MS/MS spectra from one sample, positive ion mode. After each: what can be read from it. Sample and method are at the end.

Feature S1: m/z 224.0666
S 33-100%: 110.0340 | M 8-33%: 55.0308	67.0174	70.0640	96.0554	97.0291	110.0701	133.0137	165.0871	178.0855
Ion C9H10N3O4+, likely [M+H]+ of C9H9N3O4; structure open. (p = 0.79).
Annotated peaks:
  67.0174: C4H3O+ (loss of C5H7N3O3)
  96.0554: C4H6N3+ (loss of C5H4O4)
  97.0291: C5H5O2+ (loss of C4H5N3O2)
  110.0340: C4H4N3O+ (loss of C5H6O3)
  110.0701: C5H8N3+ (loss of C4H2O4)

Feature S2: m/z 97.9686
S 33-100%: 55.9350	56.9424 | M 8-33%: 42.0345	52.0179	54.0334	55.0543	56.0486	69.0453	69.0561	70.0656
No annotation.

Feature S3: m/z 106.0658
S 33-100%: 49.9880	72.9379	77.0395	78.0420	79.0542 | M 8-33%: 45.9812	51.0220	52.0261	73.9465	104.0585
Mass differences fit HCN to 79.0542. Low-mass fragments fit 79.0542 C6H7+, 77.0395 C6H5+.

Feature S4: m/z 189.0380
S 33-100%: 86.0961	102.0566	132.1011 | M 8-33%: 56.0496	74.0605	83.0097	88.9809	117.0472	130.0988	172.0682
Unassigned.

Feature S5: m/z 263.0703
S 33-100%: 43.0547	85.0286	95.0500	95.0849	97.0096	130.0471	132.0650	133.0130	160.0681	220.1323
Low-mass fragments fit 132.0650 C5H10NO3+, 95.0849 C7H11+, 95.0500 C6H7O+, 85.0286 C4H5O2+, 43.0547 C3H7+. Candidate ion formulas, none certain: C9H15N2O5S+ (54% of fragment height).

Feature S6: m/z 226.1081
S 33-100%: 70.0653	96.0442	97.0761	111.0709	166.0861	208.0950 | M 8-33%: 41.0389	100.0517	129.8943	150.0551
Ion C11H16NO4+, likely [M+H]+ of C11H15NO4; structure open. (p = 0.74).
Annotated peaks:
  41.0389: C3H5+ (loss of C8H11NO4)
  70.0653: C4H8N+ (loss of C7H8O4)
  96.0442: C5H6NO+ (loss of C6H10O3)
  150.0551: C8H8NO2+ (loss of C3H8O2)
  166.0861: C9H12NO2+ (loss of C2H4O2)
  208.0950: C11H14NO3+ (loss of H2O)

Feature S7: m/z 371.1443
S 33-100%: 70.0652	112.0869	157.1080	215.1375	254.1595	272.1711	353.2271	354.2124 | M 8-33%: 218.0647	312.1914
Low-mass fragments fit 70.0652 C4H8N+. Often a marker: 70.0652 (proline immonium); isomers are possible.

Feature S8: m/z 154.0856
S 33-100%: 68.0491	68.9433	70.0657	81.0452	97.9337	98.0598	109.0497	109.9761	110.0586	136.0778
Tentative composition C8H12NO2+. Some main peaks are unassigned, so the spectrum may be mixed.

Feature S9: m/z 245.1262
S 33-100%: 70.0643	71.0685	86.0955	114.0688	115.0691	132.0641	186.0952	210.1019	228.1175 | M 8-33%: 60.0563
Low-mass fragments fit 86.0955 C5H12N+, 70.0643 C4H8N+. Often a marker: 86.0955 (leucine or isoleucine immonium), 70.0643 (proline immonium); isomers are possible.

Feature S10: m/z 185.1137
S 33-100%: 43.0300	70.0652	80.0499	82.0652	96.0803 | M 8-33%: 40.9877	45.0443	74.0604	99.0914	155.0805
Unassigned.

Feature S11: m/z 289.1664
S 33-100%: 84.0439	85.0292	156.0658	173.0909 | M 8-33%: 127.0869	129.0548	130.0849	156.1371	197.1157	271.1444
Low-mass fragments fit 85.0292 C4H5O2+, 84.0439 C4H6NO+. Often a marker: 84.0439 (glutamate or glutamine fragment); isomers are possible.

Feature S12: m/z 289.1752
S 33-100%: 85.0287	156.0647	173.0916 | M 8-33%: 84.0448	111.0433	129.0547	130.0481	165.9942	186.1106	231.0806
Low-mass fragments fit 85.0287 C4H5O2+, 84.0448 C4H6NO+. Candidate ion formulas, none certain: C13H25N2O5+ (70% of fragment height).

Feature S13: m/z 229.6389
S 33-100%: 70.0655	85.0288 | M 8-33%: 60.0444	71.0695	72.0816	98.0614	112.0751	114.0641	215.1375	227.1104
Unknown.

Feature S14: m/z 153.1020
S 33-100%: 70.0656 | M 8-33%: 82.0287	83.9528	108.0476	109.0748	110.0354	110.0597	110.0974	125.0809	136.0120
Ion C8H13N2O+, likely [M+H]+ of C8H12N2O; structure open. (p = 0.81).
Annotated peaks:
  70.0656: C4H8N+ (loss of C4H5NO)
  82.0287: C4H4NO+ (loss of C4H9N)
  109.0748: C6H9N2+ (loss of C2H4O)
  110.0597: C6H8NO+ (loss of C2H5N)
  110.0974: C7H12N+ (loss of HNCO)

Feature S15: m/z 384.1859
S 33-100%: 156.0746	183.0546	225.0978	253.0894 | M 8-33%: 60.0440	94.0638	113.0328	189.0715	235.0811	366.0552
Low-mass fragments fit 60.0440 C2H6NO+.

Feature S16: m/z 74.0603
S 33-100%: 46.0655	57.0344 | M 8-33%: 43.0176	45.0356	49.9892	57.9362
Ion C3H8NO+, likely [M+H]+ of C3H7NO; structure open. (p = 0.95).
Annotated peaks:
  43.0176: C2H3O+ (loss of CH5N)
  46.0655: C2H8N+ (loss of CO)
  57.0344: C3H5O+ (loss of NH3)
Possible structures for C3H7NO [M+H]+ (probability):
  Propanamide, CCC(N)=O (25%)
  N-Methylacetamide, CNC(C)=O (9%)
  Acetone oxime, CC(C)=NO (6%)
  Aminoacetone, CC(=O)CN (5%)
  none of these (55%)

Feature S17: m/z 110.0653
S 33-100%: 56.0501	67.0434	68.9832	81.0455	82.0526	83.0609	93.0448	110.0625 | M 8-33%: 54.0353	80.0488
No annotation.

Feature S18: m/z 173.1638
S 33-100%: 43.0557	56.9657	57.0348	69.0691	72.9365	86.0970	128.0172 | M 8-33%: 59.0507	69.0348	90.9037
Low-mass fragments fit 86.0970 C5H12N+, 69.0691 C5H9+. Often a marker: 86.0970 (leucine or isoleucine immonium); isomers are possible.

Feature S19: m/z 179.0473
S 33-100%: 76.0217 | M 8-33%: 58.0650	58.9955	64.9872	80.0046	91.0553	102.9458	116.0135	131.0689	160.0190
[M+H]+ of C5H10N2O3S; a weak lead is Cys-gly, NC(CS)C(=O)NCC(=O)O or something close to it. (p = 0.54).
Annotated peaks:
  58.0650: C3H8N+ (loss of C2H3NO3S)
  58.9955: C2H3S+ (loss of C3H8N2O3)
  76.0217: C2H6NS+ (loss of C3H5NO3)
Possible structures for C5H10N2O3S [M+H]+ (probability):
  Cys-gly, NC(CS)C(=O)NCC(=O)O (54%)
  none of these (46%)

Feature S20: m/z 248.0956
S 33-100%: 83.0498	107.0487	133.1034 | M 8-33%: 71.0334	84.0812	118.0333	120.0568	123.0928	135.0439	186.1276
Low-mass fragments fit 84.0812 C5H10N+, 83.0498 C5H7O+. Often a marker: 84.0812 (lysine or pipecolate immonium); isomers are possible. Candidate ion formulas, none certain: C10H18NO4S+ (54% of fragment height).

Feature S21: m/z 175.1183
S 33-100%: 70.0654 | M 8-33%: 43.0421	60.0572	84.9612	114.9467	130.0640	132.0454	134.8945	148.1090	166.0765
[M+H]+ of C6H14N4O2; best candidate, uncertain: Arginine, NC(N)=NCCCC(N)C(=O)O. Likely class: Carboxylic acids and derivatives. (p = 0.56).
Annotated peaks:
  70.0654: C4H8N+ (loss of C2H7N3O2)
  148.1090: C5H14N3O2+ (loss of HCN)
Possible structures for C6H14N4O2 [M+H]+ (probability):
  Arginine, NC(N)=NCCCC(N)C(=O)O (56%)
  none of these (44%)

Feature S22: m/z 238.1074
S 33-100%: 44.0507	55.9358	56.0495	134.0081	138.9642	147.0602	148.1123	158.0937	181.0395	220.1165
Ion C12H16NO4+, likely [M+H]+ of C12H15NO4; structure open. Some main peaks are unassigned, so the spectrum may be mixed.

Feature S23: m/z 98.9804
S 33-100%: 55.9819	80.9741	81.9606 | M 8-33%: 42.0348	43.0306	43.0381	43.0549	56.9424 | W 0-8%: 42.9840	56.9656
Unknown.

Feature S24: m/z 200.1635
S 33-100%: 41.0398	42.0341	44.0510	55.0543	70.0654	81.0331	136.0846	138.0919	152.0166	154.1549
Tentative composition C11H22NO2+.

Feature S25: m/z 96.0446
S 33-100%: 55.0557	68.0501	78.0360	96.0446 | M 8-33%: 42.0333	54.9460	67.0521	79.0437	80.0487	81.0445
Ion C5H6NO+, likely [M+H]+ of C5H5NO; structure open.

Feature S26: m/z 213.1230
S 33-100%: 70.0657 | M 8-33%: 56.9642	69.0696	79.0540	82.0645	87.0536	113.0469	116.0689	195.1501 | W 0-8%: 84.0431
Ion C10H17N2O3+, likely [M+H]+ of C10H16N2O3; structure open. Likely class: Carboxylic acids and derivatives. (p = 0.81).
Annotated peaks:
  69.0696: C5H9+ (loss of C5H8N2O3)
  70.0657: C4H8N+ (loss of C6H9NO3)
  79.0540: C6H7+ (loss of C4H10N2O3)
  82.0645: C5H8N+ (loss of C5H9NO3)
  84.0431: C4H6NO+ (loss of C6H11NO2)

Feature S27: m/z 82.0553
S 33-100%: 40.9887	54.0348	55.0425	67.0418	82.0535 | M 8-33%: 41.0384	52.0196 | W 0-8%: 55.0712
Low-mass fragments fit 54.0348 C3H4N+.

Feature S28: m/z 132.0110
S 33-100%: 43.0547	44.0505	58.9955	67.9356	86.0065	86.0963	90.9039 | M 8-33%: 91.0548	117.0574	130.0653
Ion C4H6NO2S+, likely [M+H]+ of C4H5NO2S; structure open. Some main peaks are unassigned, so the spectrum may be mixed.

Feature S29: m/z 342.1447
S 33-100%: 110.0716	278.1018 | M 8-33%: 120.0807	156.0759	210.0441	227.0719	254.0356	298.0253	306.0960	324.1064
Low-mass fragments fit 120.0807 C8H10N+. Often a marker: 120.0807 (phenylalanine immonium); isomers are possible.

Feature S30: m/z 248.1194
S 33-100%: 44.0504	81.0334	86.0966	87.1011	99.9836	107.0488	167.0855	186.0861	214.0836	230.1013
Low-mass fragments fit 44.0504 C2H6N+.

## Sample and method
Source: Homo sapiens
Mass spectrometer: 6545 Q-TOF LC/MS
Study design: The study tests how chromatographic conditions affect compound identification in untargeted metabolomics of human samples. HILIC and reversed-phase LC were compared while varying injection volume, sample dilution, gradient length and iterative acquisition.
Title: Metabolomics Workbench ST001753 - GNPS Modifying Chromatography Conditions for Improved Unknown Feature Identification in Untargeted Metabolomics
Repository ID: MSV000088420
